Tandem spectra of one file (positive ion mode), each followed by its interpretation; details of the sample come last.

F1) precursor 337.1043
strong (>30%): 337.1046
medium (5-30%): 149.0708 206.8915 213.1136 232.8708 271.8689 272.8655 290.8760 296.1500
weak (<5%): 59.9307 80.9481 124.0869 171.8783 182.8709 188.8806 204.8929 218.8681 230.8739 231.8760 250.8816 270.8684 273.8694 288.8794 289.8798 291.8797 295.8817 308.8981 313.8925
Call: Composition C18H18NaO5+; not identified further. Another ion of the same compound would help confirm this. Observed at 7.7 min.

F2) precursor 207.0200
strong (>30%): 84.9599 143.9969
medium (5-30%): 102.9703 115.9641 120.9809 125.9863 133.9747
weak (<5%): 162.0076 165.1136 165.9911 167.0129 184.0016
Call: Reads as calcium adduct ion (CaC8H9NO3+). Observed at 7.7 min.

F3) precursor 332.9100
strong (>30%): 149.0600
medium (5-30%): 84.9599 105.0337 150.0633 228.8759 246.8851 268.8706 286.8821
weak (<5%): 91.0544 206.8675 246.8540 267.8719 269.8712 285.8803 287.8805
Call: Likely inorganic or metal-containing ion. Observed at 7.8 min.

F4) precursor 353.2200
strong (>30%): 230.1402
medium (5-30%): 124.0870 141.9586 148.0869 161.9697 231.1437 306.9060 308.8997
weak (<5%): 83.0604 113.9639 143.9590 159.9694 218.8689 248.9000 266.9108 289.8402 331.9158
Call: Reads as magnesium adduct ion (MgC13H35N3O4S+). Observed at 7.7 min.

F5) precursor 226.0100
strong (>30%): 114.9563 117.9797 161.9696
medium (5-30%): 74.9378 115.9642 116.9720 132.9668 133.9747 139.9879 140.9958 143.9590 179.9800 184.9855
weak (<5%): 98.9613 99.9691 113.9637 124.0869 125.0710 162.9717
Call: Likely inorganic or metal-containing ion. Observed at 7.7 min.

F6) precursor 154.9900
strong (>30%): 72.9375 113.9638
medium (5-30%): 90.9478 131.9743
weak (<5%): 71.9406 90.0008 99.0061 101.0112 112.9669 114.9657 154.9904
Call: Likely inorganic or metal-containing ion. Observed at 7.7 min.

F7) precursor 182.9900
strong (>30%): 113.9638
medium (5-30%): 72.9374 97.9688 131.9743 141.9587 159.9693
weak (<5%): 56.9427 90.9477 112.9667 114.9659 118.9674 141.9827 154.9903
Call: Likely inorganic or metal-containing ion. Observed at 7.8 min.

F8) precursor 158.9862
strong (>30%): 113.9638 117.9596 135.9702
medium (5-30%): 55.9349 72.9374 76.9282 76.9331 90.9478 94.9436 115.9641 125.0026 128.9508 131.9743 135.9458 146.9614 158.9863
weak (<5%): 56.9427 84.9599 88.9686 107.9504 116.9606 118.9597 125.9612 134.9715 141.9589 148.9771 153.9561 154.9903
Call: Likely inorganic or metal-containing ion. Observed at 7.8 min.

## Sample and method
Organism or sample type: Homo sapiens
Instrument: Q Exactive
Material: arm skin swab
Extract: ethanol-water (9:1)
Method: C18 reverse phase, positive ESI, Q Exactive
Time: day 1
